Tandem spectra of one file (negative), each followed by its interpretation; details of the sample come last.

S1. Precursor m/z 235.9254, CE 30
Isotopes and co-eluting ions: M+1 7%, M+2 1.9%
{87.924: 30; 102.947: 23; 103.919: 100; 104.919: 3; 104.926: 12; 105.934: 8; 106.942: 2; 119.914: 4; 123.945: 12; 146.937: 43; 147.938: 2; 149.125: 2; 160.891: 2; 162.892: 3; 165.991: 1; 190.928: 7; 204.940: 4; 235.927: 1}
Reads as inorganic or metal-containing ion. It comes off at 56.3 min.

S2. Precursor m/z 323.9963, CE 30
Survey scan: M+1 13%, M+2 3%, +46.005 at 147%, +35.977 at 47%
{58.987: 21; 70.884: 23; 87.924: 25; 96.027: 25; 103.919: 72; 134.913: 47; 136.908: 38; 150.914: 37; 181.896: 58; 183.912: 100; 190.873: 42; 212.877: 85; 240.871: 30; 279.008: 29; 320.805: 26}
Reads as inorganic or metal-containing ion. It comes off at 56.4 min.

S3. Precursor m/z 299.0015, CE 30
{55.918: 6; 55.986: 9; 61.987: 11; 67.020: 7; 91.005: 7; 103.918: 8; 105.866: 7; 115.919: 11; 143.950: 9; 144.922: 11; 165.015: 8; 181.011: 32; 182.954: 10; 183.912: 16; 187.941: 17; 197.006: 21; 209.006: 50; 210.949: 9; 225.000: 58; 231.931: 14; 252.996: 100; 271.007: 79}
Mass differences fit CO to 271.007, CH2O2 to 252.996. No formula scored well. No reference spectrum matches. It comes off at 56.5 min.

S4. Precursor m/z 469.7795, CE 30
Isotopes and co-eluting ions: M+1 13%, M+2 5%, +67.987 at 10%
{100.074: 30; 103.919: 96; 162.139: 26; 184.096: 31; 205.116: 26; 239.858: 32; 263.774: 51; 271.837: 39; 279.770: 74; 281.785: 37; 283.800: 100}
Reads as inorganic or metal-containing ion. It comes off at 56.3 min.

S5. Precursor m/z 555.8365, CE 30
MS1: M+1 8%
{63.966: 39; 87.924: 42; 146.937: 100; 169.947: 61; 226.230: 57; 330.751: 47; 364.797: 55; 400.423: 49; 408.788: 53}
Reads as inorganic or metal-containing ion. It comes off at 56.2 min.

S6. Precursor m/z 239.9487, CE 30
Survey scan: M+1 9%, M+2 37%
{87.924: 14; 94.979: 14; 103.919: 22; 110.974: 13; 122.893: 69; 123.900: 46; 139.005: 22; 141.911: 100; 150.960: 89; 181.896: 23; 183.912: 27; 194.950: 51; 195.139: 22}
Reads as inorganic or metal-containing ion. It comes off at 56.4 min.

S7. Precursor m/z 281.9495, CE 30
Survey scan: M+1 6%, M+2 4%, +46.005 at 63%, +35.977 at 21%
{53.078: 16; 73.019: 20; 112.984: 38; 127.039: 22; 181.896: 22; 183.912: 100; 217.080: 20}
Reads as inorganic or metal-containing ion. A better scan would help confirm this. It comes off at 56.2 min.

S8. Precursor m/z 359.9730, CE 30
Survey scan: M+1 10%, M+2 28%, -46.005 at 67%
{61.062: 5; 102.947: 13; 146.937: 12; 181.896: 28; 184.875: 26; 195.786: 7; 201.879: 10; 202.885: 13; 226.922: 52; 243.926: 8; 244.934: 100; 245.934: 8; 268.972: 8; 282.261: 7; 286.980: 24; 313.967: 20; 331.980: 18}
Reads as inorganic or metal-containing ion. It comes off at 56.2 min.

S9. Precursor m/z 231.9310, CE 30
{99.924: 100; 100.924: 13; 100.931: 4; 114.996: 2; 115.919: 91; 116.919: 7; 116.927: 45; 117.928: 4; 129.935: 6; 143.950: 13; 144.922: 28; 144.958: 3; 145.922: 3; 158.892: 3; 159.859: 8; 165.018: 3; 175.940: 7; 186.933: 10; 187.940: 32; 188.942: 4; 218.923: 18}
Reads as inorganic or metal-containing ion. It comes off at 56.3 min.

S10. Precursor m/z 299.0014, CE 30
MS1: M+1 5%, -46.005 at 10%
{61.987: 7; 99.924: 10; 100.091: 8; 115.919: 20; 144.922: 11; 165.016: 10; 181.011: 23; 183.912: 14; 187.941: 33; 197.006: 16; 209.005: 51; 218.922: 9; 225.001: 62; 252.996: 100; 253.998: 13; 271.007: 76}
Mass differences fit CO to 271.007, CH2O2 to 252.996, C2H2O3 to 225.001. No formula scored well. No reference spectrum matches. It comes off at 56.2 min.

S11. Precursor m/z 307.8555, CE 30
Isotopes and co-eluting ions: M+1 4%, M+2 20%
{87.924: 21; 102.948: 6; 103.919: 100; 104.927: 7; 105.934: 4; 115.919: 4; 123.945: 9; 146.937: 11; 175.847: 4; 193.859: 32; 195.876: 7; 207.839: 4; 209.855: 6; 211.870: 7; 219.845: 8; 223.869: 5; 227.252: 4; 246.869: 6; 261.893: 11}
Reads as inorganic or metal-containing ion. It comes off at 56.2 min.

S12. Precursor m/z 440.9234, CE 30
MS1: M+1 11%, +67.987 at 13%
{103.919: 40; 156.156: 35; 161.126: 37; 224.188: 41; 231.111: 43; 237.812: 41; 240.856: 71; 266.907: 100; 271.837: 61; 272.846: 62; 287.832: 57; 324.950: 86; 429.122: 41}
Reads as inorganic or metal-containing ion. It comes off at 56.2 min.

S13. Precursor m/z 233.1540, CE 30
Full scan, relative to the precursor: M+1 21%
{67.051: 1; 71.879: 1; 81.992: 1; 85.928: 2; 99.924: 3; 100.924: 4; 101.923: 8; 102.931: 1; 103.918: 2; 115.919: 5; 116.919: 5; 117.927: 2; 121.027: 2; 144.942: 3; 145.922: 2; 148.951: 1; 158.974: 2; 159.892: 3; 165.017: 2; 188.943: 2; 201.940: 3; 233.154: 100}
Reads as inorganic or metal-containing ion. It comes off at 56.4 min.

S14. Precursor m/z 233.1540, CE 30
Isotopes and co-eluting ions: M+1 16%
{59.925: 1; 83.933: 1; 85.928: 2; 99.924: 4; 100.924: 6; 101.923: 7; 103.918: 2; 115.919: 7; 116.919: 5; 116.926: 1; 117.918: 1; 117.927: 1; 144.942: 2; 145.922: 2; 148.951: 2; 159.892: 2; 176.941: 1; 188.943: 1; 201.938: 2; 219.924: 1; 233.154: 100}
Reads as inorganic or metal-containing ion. It comes off at 56.2 min.

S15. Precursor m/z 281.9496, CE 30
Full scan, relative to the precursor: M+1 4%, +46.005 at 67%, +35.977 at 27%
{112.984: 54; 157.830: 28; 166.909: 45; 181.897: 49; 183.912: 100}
Reads as inorganic or metal-containing ion. It comes off at 56.5 min.

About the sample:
Organism listed for the study: Reticulitermes speratus
Instrument: Q Exactive
Sample: tissue: Worker midgut content; isolate: WMC_MT548; organism: Reticulitermes speratus
Accession: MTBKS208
